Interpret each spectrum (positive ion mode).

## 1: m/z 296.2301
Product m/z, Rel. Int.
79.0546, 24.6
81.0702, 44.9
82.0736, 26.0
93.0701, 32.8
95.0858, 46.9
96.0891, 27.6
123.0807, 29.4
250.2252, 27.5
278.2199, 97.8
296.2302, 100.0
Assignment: Composition C18H31O3+; not identified further. The selected precursor is its M+1 isotope peak. It comes off at 10.3 min.

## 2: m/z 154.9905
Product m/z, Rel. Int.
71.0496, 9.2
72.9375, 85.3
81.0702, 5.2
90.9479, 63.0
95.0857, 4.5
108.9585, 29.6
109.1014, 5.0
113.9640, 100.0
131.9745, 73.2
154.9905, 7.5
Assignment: Reads as inorganic or metal-containing ion. It comes off at 10.6 min.

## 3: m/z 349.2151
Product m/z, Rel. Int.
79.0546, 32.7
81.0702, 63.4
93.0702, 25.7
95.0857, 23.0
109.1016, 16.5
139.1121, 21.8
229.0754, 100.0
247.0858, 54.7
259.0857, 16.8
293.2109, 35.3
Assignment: Fragments with one fitting formula: 139.1121 C9H15O+, 109.1016 C8H13+, 95.0857 C7H11+, 93.0702 C7H9+, 81.0702 C6H9+, 79.0546 C6H7+. No confident formula. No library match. It comes off at 10.3 min.

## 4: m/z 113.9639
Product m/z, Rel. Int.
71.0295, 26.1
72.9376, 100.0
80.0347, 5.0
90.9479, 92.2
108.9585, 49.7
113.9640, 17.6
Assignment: Probably not a sample metabolite as such: iron adduct ion, FeC2H4NO+. It comes off at 10.7 min.

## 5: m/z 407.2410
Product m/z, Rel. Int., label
95.0858, 0.8, C7H11+
117.0337, 2.0, C8H5O+
145.0287, 9.4, C9H5O2+
147.0444, 0.7, C9H7O2+
149.0601, 0.8, C9H9O2+
177.0550, 11.9, C10H9O3+
199.0369, 13.6, 
231.0116, 3.8, 
333.2040, 0.8, C18H30NaO4+ (C3H6O2 lost)
407.2419, 100.0, C21H36NaO6+ (precursor)
Assignment: Tentative composition C21H36NaO6+. This ion alone may not settle the call. It comes off at 10.1 min.

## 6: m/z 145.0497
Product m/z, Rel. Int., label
71.0496, 20.4, C4H7O+ (C2H2O3 lost)
81.0338, 8.1, C5H5O+ (CH2O2 + H2O lost)
85.0287, 11.1, C4H5O2+ (C2H4O2 lost)
99.0443, 85.7, C5H7O2+ (CH2O2 lost)
100.0759, 5.6, 
103.9558, 7.4, 
117.0702, 7.1, 
121.9664, 100.0, 
127.0392, 19.4, C6H7O3+ (H2O lost)
145.0499, 12.8, C6H9O4+ (precursor)
Assignment: Composition C6H9O4+; not identified further. It comes off at 10.5 min.

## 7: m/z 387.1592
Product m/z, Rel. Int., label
86.0074, 14.6, 
143.0276, 24.2, C5H7N2OS+
189.0331, 69.1, 
191.1068, 84.4, C12H15O2+
248.1103, 19.5, C14H18NOS+
266.1206, 57.1, C14H20NO2S+
294.1156, 28.5, C15H20NO3S+ (C2H7NO3 lost)
295.2264, 18.1, 
369.1486, 100.0, C17H25N2O5S+ (H2O lost)
387.1588, 66.2, C17H27N2O6S+ (precursor)
Assignment: Tentative composition C17H27N2O6S+. It comes off at 10.1 min.

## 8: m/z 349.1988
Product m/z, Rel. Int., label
79.0545, 7.2, C6H7+
81.0702, 8.0, C6H9+
91.0544, 10.5, C7H7+
93.0701, 9.1, C7H9+
95.0857, 7.0, C7H11+
105.0702, 7.5, C8H9+
119.0859, 7.0, C9H11+
131.0857, 6.5, C10H11+
219.1749, 22.1, C15H23O+
349.1998, 100.0, C18H30NaO5+ (precursor)
Assignment: Tentative composition C18H30NaO5+. A better scan would help confirm this. It comes off at 10.3 min.

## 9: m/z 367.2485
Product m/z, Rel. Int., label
71.0859, 33.3, C5H11+
79.0545, 28.5, C6H7+
91.0544, 34.7, C7H7+
93.0701, 36.3, C7H9+
107.0857, 41.4, C8H11+
133.1014, 39.4, C10H13+
141.0912, 36.4, C8H13O2+
149.0964, 41.5, C10H13O+
275.2007, 100.0, C18H27O2+ (C3H8O3 lost)
367.2496, 50.0, C21H35O5+ (precursor)
Assignment: Tentatively the lipid MG 18:4;O (C21H34O5, [M+H]+). It comes off at 10.0 min.

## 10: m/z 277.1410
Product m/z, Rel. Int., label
79.0545, 9.0, C6H7+
81.0701, 8.0, C6H9+
93.0700, 13.2, C7H9+
95.0857, 6.1, C7H11+
105.0700, 4.2, C8H9+
107.0856, 8.2, C8H11+
121.1012, 6.1, C9H13+
135.1170, 6.0, C10H15+
259.2055, 3.9, 
277.1411, 100.0, C14H22NaO4+ (precursor)
Assignment: C14H22NaO4+; most likely C14H22O4 as [M+Na]+. No structure assigned. It comes off at 10.0 min.

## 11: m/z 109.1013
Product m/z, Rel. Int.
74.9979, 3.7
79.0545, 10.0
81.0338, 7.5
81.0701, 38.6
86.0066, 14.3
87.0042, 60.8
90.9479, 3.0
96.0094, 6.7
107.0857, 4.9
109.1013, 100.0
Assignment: Composition C8H13+; not identified further. It comes off at 10.1 min.

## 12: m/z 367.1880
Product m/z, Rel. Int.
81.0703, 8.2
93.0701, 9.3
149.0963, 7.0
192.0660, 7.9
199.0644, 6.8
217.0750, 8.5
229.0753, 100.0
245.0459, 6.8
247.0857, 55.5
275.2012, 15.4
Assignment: Fragments with one fitting formula: 149.0963 C10H13O+, 93.0701 C7H9+, 81.0703 C6H9+. No confident formula. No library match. It comes off at 10.3 min.

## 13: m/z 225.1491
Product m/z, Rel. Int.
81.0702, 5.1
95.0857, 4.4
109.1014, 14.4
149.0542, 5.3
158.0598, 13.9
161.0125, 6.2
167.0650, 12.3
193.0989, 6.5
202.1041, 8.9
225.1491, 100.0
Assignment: C13H21O3+; most likely C13H20O3 as [M+H]+. No structure assigned. It comes off at 10.7 min.

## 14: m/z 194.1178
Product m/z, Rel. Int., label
80.0498, 4.8, C5H6N+
87.0443, 15.4, C4H7O2+
107.0494, 12.3, C7H7O+ (C4H9NO lost)
108.0446, 14.0, C6H6NO+ (C5H10O lost)
135.0443, 96.1, C8H7O2+ (C3H9N lost)
136.0759, 12.7, C8H10NO+ (C3H6O lost)
148.0758, 8.7, C9H10NO+ (C2H6O lost)
166.0866, 21.0, C9H12NO2+ (C2H4 lost)
176.0706, 4.2, 
194.1178, 100.0, C11H16NO2+ (precursor)
Assignment: C11H16NO2+; most likely C11H15NO2 as [M+H]+. No structure assigned. It comes off at 10.2 min.
Ranked candidates: isoproterenol, CC(C)NCC(O)c1ccc(O)c(O)c1 as [M+H-H2O]+ (0.05); 2-phenyl-2-(propylamino)acetic acid, CCCNC(C(=O)O)c1ccccc1 as [M+H]+ (0.05); 2-phenyl-2-(propan-2-ylamino)acetic acid, CC(C)NC(C(=O)O)c1ccccc1 as [M+H]+ (0.03); none of these (0.87)

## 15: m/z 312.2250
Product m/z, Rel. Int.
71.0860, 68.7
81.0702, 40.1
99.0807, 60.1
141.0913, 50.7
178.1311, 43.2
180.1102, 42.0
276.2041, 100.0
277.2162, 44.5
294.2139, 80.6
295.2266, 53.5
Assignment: Composition C18H31O4+; not identified further. The selected precursor is its M+1 isotope peak. It comes off at 10.5 min.

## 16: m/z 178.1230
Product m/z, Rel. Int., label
91.0544, 46.3, C7H7+ (C4H9NO lost)
118.0370, 9.5, 
119.0494, 80.7, C8H7O+ (C3H9N lost)
146.0321, 17.7, 
150.0542, 8.3, 
178.1229, 100.0, C11H16NO+ (precursor)
Assignment: Composition C11H16NO+; not identified further. A better scan would help confirm this. It comes off at 10.6 min.
Ranked candidates for C11H16NO [M]+: [(E)-2-(4-hydroxyphenyl)ethenyl]-trimethylazanium, C[N+](C)(C)C=Cc1ccc(O)cc1 (0.11); trimethyl(phenacyl)azanium, C[N+](C)(C)CC(=O)c1ccccc1 (0.09); trimethyl-(4-methylbenzoyl)azanium, Cc1ccc(C(=O)[N+](C)(C)C)cc1 (0.05); (2-formylphenyl)methyl-trimethylazanium, C[N+](C)(C)Cc1ccccc1C=O (0.05); none of these (0.70)

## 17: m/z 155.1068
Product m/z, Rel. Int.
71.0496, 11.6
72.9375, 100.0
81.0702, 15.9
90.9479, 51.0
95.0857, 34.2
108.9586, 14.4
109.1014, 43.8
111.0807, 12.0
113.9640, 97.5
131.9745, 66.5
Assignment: C9H15O2+; most likely C9H14O2 as [M+H]+. No structure assigned. Much of the strong signal is not assigned to this ion. It comes off at 10.3 min.

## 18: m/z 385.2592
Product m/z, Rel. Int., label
71.0860, 41.0, C5H11+
95.0857, 37.0, C7H11+
99.0807, 32.8, C6H11O+
109.1014, 100.0, C8H13+
125.0964, 60.1, C8H13O+
155.1069, 35.2, C9H15O2+
173.1178, 78.0, C9H17O3+
229.1440, 36.2, C12H21O4+
293.2113, 64.4, C18H29O3+ (C3H8O3 lost)
385.2616, 33.6, C21H37O6+ (precursor)
Assignment: Tentatively the lipid MG 18:3;O2 (C21H36O6, [M+H]+). It comes off at 10.3 min.

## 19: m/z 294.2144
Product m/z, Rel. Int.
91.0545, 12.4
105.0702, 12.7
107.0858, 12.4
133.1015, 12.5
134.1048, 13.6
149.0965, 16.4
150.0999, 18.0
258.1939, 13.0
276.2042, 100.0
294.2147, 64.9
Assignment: Composition C18H29O3+; not identified further. The selected precursor is its M+1 isotope peak. It comes off at 10.5 min.

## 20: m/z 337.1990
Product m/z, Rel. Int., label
79.0546, 6.9, C6H7+
81.0702, 23.7, C6H9+
83.0859, 7.5, C6H11+
91.0545, 4.4, C7H7+
93.0702, 6.8, C7H9+
95.0857, 20.4, C7H11+
107.0857, 5.0, C8H11+
109.1014, 8.0, C8H13+
121.1014, 4.4, C9H13+
337.1989, 100.0, C17H30NaO5+ (precursor)
Assignment: Tentative composition C17H30NaO5+. It comes off at 10.6 min.

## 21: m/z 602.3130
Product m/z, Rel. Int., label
76.0219, 82.0, C2H6NS+
97.1014, 70.7, C7H13+
116.0168, 29.8, C4H6NOS+
125.0964, 69.5, C8H13O+
162.0224, 80.8, C5H8NO3S+
179.0489, 100.0, 
189.1125, 70.1, C9H17O4+
277.2165, 31.1, C18H29O2+
308.0911, 32.4, 
473.2687, 41.9, C23H41N2O6S+
Assignment: C28H48N3O9S+; most likely C28H47N3O9S as [M+H]+. No structure assigned. Class: Carboxylic acids and derivatives. It comes off at 10.3 min.

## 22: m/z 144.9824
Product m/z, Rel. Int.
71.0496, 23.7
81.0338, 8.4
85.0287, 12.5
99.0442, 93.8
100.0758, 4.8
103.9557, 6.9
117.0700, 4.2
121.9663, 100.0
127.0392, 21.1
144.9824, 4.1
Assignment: Reads as inorganic or metal-containing ion. A better scan would help confirm this. It comes off at 10.2 min.

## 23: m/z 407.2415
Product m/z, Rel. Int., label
117.0339, 1.9, C8H5O+
145.0287, 7.8, C9H5O2+
149.0596, 1.2, C9H9O2+
177.0550, 11.7, C10H9O3+
199.0369, 12.3, 
231.0115, 3.0, 
269.1361, 1.6, C12H22NaO5+
309.1681, 0.8, C15H26NaO5+ (C6H10O lost)
366.1505, 1.1, 
407.2418, 100.0, C21H36NaO6+ (precursor)
Assignment: Tentative composition C21H36NaO6+. A better scan would help confirm this. It comes off at 10.5 min.

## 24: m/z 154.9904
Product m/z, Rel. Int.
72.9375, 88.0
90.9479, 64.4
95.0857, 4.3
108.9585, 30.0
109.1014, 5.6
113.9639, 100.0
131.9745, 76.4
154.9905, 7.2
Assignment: Reads as inorganic or metal-containing ion. It comes off at 10.1 min.

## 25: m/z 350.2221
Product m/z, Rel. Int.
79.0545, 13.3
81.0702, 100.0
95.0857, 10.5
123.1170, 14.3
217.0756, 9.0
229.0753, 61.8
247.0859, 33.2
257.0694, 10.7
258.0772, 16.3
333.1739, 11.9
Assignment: Fragments with one fitting formula: 123.1170 C9H15+, 95.0857 C7H11+, 81.0702 C6H9+, 79.0545 C6H7+. No confident formula. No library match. It comes off at 10.3 min.

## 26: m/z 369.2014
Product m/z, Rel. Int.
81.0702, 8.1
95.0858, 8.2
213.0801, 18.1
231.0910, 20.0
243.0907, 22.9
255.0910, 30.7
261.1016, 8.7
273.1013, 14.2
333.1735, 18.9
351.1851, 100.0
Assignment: Fragments with one fitting formula: 95.0858 C7H11+, 81.0702 C6H9+. No confident formula. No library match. It comes off at 10.4 min.

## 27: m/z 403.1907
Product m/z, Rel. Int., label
80.0498, 13.4, C5H6N+
116.0167, 10.6, C4H6NOS+
206.1545, 19.4, C13H20NO+
224.1652, 23.8, C13H22NO2+
242.1756, 14.0, C13H24NO3+
264.1417, 10.6, C15H22NOS+
282.1522, 21.1, C15H24NO2S+
300.1628, 14.0, C15H26NO3S+
385.1802, 23.5, C18H29N2O5S+ (H2O lost)
403.1906, 100.0, C18H31N2O6S+ (precursor)
Assignment: Tentative composition C18H31N2O6S+. It comes off at 10.5 min.

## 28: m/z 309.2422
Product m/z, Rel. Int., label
79.0546, 17.2, C6H7+
81.0702, 26.0, C6H9+
85.0651, 24.7, C5H9O+
93.0701, 22.6, C7H9+
95.0494, 30.8, C6H7O+
95.0857, 22.7, C7H11+
107.0858, 17.6, C8H11+
113.0599, 100.0, C6H9O2+
277.2164, 38.4, C18H29O2+ (CH4O lost)
291.1959, 22.5, 
Assignment: Composition C19H33O3+; not identified further. Class: Fatty Acyls. A better scan would help confirm this. It comes off at 10.7 min.

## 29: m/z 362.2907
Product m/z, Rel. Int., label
71.0496, 15.4, C4H7O+
81.0702, 22.4, C6H9+
97.1015, 15.8, C7H13+
109.1015, 74.4, C8H13+
125.0964, 20.0, C8H13O+
155.1070, 30.0, C9H15O2+
173.1177, 100.0, C9H17O3+
187.1333, 50.6, C10H19O3+
203.1282, 15.6, C10H19O4+
277.2165, 29.5, C18H29O2+ (CH11NO3 lost)
Assignment: C19H40NO5+; most likely C19H36O5 as [M+NH4]+. No structure assigned. Class: Fatty Acyls. It comes off at 10.7 min.

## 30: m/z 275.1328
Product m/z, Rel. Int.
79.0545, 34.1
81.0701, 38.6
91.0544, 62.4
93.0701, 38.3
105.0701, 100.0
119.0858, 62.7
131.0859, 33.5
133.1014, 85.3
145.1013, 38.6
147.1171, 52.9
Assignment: Fragments with one fitting formula: 147.1171 C11H15+, 145.1013 C11H13+, 133.1014 C10H13+, 131.0859 C10H11+, 119.0858 C9H11+, 105.0701 C8H9+, 93.0701 C7H9+, 91.0544 C7H7+, 81.0701 C6H9+, 79.0545 C6H7+. Commonly read as 91.0544 (benzyl or tropylium), though other structures fit. Candidate ion formulas, none certain: C14H19N4S+, score 0.30. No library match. It comes off at 10.1 min.

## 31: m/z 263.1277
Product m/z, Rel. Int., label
93.0700, 16.1, C7H9+
105.0701, 18.1, C8H9+
107.0857, 23.3, C8H11+
125.0236, 28.4, C6H5O3+
143.0342, 20.2, C6H7O4+
147.1171, 15.5, C11H15+
173.0964, 62.1, C12H13O+ (C3H6O3 lost)
189.0549, 35.5, C11H9O3+ (C4H10O lost)
245.1175, 16.1, C15H17O3+ (H2O lost)
263.1270, 100.0, C15H19O4+ (precursor)
Assignment: Tentative composition C15H19O4+. This spectrum alone may not be enough to confirm it. It comes off at 10.6 min.

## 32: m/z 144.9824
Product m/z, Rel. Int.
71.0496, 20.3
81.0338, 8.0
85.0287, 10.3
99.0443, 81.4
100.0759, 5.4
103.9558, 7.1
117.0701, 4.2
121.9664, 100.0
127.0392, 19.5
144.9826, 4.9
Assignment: Reads as inorganic or metal-containing ion. A better scan would help confirm this. It comes off at 10.6 min.

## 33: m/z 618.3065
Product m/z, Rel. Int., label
109.1014, 34.5, C8H13+
139.1120, 70.3, C9H15O+
151.1121, 29.0, C10H15O+
155.1069, 28.5, C9H15O2+
165.1278, 27.8, C11H17O+
173.1178, 38.8, C9H17O3+
179.0489, 20.8, 
293.2112, 100.0, C18H29O3+
308.0910, 27.4, 
311.2217, 31.9, C18H31O4+
Assignment: Tentative composition C28H48N3O10S+. Class: Carboxylic acids and derivatives. It comes off at 10.7 min.

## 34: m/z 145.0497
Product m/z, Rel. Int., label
71.0495, 25.2, C4H7O+ (C2H2O3 lost)
81.0338, 7.9, C5H5O+ (CH2O2 + H2O lost)
85.0286, 13.2, C4H5O2+ (C2H4O2 lost)
99.0442, 96.5, C5H7O2+ (CH2O2 lost)
100.0758, 5.4, 
103.9556, 6.7, 
117.0700, 7.7, 
121.9663, 100.0, 
127.0391, 22.2, C6H7O3+ (H2O lost)
145.0496, 14.5, C6H9O4+ (precursor)
Assignment: Composition C6H9O4+; not identified further. It comes off at 10.0 min.

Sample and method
Source: Solanum lycopersicum
Mass spectrometer: Q Exactive
Extract: methanol-water (1:1)
Method: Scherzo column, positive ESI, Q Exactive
Material: Placenta
Project: Tomato Endophyte Positive Mode
Tags: Tomato, Endophyte
